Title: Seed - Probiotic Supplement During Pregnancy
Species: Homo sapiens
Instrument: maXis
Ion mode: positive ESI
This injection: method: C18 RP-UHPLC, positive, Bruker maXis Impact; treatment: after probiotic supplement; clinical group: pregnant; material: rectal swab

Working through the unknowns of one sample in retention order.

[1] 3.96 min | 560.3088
123.0415: 1,
133.0852: 1 [C6H13O3+],
249.1426: 2,
279.0907: 1,
319.1517: 1,
333.1282: 1,
335.1850: 1 [C19H27O5+],
337.1036: 4,
338.1095: 1,
349.1949: 1,
351.2152: 1 [C20H31O5+],
557.3074: 1,
557.8030: 1,
560.3094: 100 [C27H46NO11+ precursor]
ID: Ion formula probably C27H46NO11+. A better scan would help confirm this. Confidence 0.79.

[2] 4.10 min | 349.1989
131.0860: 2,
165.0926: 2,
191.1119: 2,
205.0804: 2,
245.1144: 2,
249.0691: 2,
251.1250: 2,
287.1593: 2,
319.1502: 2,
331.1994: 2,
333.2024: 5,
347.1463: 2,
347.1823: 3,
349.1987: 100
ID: Ion formula probably C18H30NaO5+. Another ion of the same compound would help confirm this.

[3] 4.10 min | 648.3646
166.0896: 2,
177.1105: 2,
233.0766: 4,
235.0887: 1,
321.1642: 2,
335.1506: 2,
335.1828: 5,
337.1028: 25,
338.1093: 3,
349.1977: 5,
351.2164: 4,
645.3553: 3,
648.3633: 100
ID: Candidate ion formulas, none certain: C35H55NO8P+, score 0.10.

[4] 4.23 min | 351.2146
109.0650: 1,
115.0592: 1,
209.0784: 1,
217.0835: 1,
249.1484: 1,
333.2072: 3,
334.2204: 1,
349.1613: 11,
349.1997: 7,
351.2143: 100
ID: Ion formula probably C18H32NaO5+.

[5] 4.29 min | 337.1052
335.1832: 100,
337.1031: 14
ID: Ion formula probably C18H18NaO5+. Much of the strong signal is not assigned to this ion.

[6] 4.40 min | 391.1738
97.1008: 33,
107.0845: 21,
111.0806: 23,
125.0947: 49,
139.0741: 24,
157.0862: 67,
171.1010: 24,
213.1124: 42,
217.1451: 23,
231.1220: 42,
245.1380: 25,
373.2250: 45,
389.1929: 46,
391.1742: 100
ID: Small ions: 97.1008 C7H13+.

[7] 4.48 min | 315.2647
155.1426: 16 [C10H19O+],
212.2009: 100 [C13H26NO+],
213.2039: 12
ID: [M+H]+ of C17H34N2O3; best candidate, uncertain: 2-[3-(decanoylamino)propyl-dimethylazaniumyl]acetate, CCCCCCCCCC(=O)NCCC[N+](C)(C)CC(=O)[O-]. Confidence 0.53.
Chance of each structure for C17H34N2O3 [M+H]+: 2-[3-(decanoylamino)propyl-dimethylazaniumyl]acetate, CCCCCCCCCC(=O)NCCC[N+](C)(C)CC(=O)[O-], p=0.53; not listed, p=0.47

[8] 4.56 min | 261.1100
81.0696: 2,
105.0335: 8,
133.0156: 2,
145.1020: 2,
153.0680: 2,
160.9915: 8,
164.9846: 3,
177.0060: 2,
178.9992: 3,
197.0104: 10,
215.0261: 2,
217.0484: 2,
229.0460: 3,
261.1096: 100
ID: The ion is C13H18NaO4+. Another ion of the same compound would help confirm this.

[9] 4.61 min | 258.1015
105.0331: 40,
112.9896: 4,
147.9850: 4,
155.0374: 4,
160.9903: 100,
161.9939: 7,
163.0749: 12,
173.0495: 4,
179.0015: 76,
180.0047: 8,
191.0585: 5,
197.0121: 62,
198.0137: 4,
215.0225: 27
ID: Likely metal adduct ion. Confidence 0.55.

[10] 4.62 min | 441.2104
105.0329: 11,
123.0800: 7,
133.1026: 5 [C10H13+],
160.9936: 6 [CH5O9+],
163.0740: 6,
261.1090: 23 [C13H18NaO4+],
295.0832: 6,
439.2273: 6,
441.2105: 100 [C20H34NaO9+ precursor]
ID: Likely formula C20H34O9 ([M+Na]+, ion C20H34NaO9+). A better scan would help confirm this. Confidence 0.85.

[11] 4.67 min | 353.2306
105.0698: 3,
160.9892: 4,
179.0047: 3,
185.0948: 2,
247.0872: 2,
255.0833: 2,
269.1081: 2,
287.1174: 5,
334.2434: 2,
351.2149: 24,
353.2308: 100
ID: Likely formula C18H34O5 ([M+Na]+, ion C18H34NaO5+).

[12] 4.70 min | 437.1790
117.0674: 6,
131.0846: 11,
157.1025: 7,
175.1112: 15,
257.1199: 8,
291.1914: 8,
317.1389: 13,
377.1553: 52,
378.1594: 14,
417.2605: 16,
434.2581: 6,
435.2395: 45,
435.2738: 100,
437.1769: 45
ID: Likely formula C20H30O9 ([M+Na]+, ion C20H30NaO9+).

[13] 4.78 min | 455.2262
97.0991: 2,
125.0956: 4,
171.1014: 6,
172.1068: 1,
189.1120: 3 [C9H17O4+],
211.0939: 23 [C9H16NaO4+],
212.0978: 3,
245.1386: 10,
267.1207: 20,
268.1238: 4,
285.1264: 2,
452.2334: 1,
453.2830: 2,
455.2262: 100 [C21H36NaO9+ precursor]
ID: Ion formula probably C21H36NaO9+.

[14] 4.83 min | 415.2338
79.0564: 5,
83.0853: 19 [C6H11+],
97.1004: 58 [C7H13+],
107.0851: 25 [C8H11+],
125.0957: 100 [C8H13O+],
135.0801: 15 [C9H11O+],
143.1070: 8 [C8H15O2+],
153.0906: 10 [C9H13O2+],
171.1025: 53 [C9H15O3+],
189.1102: 22 [C9H17O4+],
227.1286: 48 [C12H19O4+],
261.1104: 11,
397.2282: 5,
415.2365: 17 [C21H35O8+ precursor]
ID: Ion formula probably C21H35O8+. Confidence 0.67.

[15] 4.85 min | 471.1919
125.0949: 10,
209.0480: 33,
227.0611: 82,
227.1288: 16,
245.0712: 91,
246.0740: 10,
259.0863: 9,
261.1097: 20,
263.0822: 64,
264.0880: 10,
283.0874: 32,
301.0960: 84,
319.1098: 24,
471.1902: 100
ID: Candidate ion formulas, none certain: C28H27N2O5+, score 0.25; C21H32N2O8P+, score 0.12.

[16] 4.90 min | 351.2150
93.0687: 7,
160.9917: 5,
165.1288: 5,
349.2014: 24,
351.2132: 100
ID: Ion formula probably C18H32NaO5+. A better scan would help confirm this.

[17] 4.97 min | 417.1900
123.0460: 2,
165.0905: 3,
207.1013: 3,
225.0748: 2,
233.0790: 56,
234.0816: 9,
235.0840: 3,
247.0823: 3 [C10H15O7+],
273.1893: 2,
387.1960: 3,
399.1866: 4,
400.1831: 2,
415.2113: 4,
417.1896: 100 [C21H30NaO7+ precursor]
ID: Likely formula C21H30O7 ([M+Na]+, ion C21H30NaO7+). A better scan would help confirm this. Confidence 0.86.

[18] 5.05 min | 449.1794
163.0760: 2 [C10H11O2+],
193.1182: 3 [C10H18NaO2+],
249.1503: 3 [C15H21O3+],
276.1892: 3,
291.1566: 4,
307.1512: 3,
323.2288: 4,
333.0958: 31 [C15H18NaO7+],
334.1025: 8,
351.2136: 3,
447.2003: 2,
447.2413: 10,
447.2832: 6,
449.1799: 100 [C21H30NaO9+ precursor]
ID: Ion formula probably C21H30NaO9+. A better scan would help confirm this. Confidence 0.72.

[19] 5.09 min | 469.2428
129.0529: 8,
143.1063: 4 [C8H15O2+],
149.0580: 6 [C7H10NaO2+],
161.0957: 4,
233.0774: 18 [C11H14NaO4+],
234.0807: 6,
261.1057: 5,
277.0657: 7,
328.1717: 4,
381.0971: 9,
382.0993: 6,
466.2464: 5,
467.2535: 5,
469.2438: 100 [C22H38NaO9+ precursor]
ID: Ion formula probably C22H38NaO9+.

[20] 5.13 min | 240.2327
67.0539: 1 [C5H7+],
71.0853: 1 [C5H11+],
81.0699: 2 [C6H9+],
83.0846: 2 [C6H11+],
85.1009: 4 [C6H13+],
95.0854: 9 [C7H11+],
97.1012: 2 [C7H13+],
105.0329: 1,
109.1013: 6 [C8H13+],
123.1181: 3 [C9H15+],
165.1627: 2 [C12H21+ (C3H9NO lost)],
183.1737: 13 [C12H23O+ (C3H7N lost)],
184.1783: 2,
240.2325: 100 [C15H30NO+ precursor]
ID: Ion formula probably C15H30NO+. Confidence 0.60.

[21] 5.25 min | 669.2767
169.1002: 17,
227.1446: 25 [C16H19O+],
287.1665: 11 [C18H23O3+],
337.1060: 9,
429.1904: 11 [C22H30NaO7+],
489.2076: 29 [C24H34NaO9+],
490.2247: 8,
549.2358: 33,
550.2388: 15,
609.2529: 75 [C28H42NaO13+ (C2H4O2 lost)],
610.2540: 24,
666.3632: 6,
666.4440: 9,
669.2750: 100 [C30H46NaO15+ precursor]
ID: Likely formula C30H46O15 ([M+Na]+, ion C30H46NaO15+). A better scan would help confirm this. Confidence 0.70.

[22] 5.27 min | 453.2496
97.0996: 3 [C7H13+],
107.0812: 3 [C3H11N2O2+],
125.0940: 3 [C6H14NaO+],
135.1151: 3,
163.1104: 4,
209.1179: 5 [C12H17O3+],
211.0970: 5,
227.1262: 5,
335.1768: 3,
451.2683: 13,
451.3072: 4,
453.2468: 100 [C23H34N4NaO4+ precursor]
ID: Ion formula probably C23H34N4NaO4+. Another ion of the same compound would help confirm this. Confidence 0.65.

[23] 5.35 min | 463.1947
95.0848: 3,
109.1009: 3,
149.0593: 3,
243.0824: 9,
277.1467: 3 [C16H21O4+],
347.1112: 22 [C16H20NaO7+],
348.1239: 3,
389.2194: 4,
443.2724: 3,
460.2903: 3,
460.3325: 8,
461.2495: 8,
461.2877: 5,
463.1947: 100 [C22H32NaO9+ precursor]
ID: Likely formula C22H32O9 ([M+Na]+, ion C22H32NaO9+). A better scan would help confirm this. Confidence 0.83.

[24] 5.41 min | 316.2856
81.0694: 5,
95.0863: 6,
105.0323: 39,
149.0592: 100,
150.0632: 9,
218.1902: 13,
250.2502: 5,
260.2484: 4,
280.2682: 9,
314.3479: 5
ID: Likely formula C18H37NO3 ([M+H]+, ion C18H38NO3+).

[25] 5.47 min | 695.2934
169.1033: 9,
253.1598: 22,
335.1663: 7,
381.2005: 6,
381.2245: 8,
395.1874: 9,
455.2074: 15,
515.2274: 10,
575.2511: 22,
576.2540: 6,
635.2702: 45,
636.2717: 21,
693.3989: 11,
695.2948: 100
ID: Precursor loses C2H4O2 to 635.2702, C6H12O6 to 515.2274.

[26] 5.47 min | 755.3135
195.1161: 5,
253.1597: 16,
254.1644: 5,
313.1824: 6 [C20H25O3+],
373.2071: 5 [C15H33O10+],
515.2310: 8,
575.2496: 13 [C28H40NaO11+],
635.2695: 22,
636.2741: 11,
695.2928: 51,
696.2961: 23,
697.3039: 5,
753.5032: 7,
755.3143: 100 [C34H52NaO17+ precursor]
ID: Ion formula probably C34H52NaO17+. Confidence 0.67.

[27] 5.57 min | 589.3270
125.0955: 33 [C8H13O+],
157.0866: 24 [C8H13O3+],
171.1022: 46 [C9H15O3+],
189.1129: 18 [C9H17O4+],
213.1127: 35 [C11H17O4+],
227.1287: 100 [C12H19O4+],
228.1333: 12,
383.2091: 45 [C20H31O7+],
384.2127: 12,
397.2263: 24 [C21H33O7+],
401.2181: 48 [C20H33O8+],
415.2343: 24 [C21H35O8+],
553.3040: 18 [C29H45O10+ (2 H2O lost)],
571.3124: 16 [C29H47O11+ (H2O lost)]
ID: Ion formula probably C29H49O12+.

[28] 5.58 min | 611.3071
197.0788: 3,
211.0942: 8 [C9H16NaO4+],
213.1116: 2,
227.1313: 3,
337.1136: 1,
401.2217: 2 [C20H33O8+],
423.2006: 27,
424.2029: 6,
425.2104: 2 [C20H34NaO8+],
437.2197: 10,
438.2191: 4,
439.2282: 2,
609.3345: 4,
611.3080: 100 [C29H48NaO12+ precursor]
ID: Ion formula probably C29H48NaO12+.

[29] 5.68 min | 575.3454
97.1018: 25 [C7H13+],
125.0958: 57 [C8H13O+],
153.0901: 18 [C9H13O2+],
171.1011: 100 [C9H15O3+],
189.1133: 40 [C9H17O4+],
227.1283: 98 [C12H19O4+],
245.1391: 34 [C12H21O5+],
337.1079: 20,
369.2300: 36 [C20H33O6+],
387.2380: 61 [C20H35O7+],
397.2241: 18 [C21H33O7+],
415.2352: 26 [C21H35O8+],
539.3228: 30 [C29H47O9+ (2 H2O lost)],
557.3344: 17 [C29H49O10+ (H2O lost)]
ID: Ion formula probably C29H51O11+.
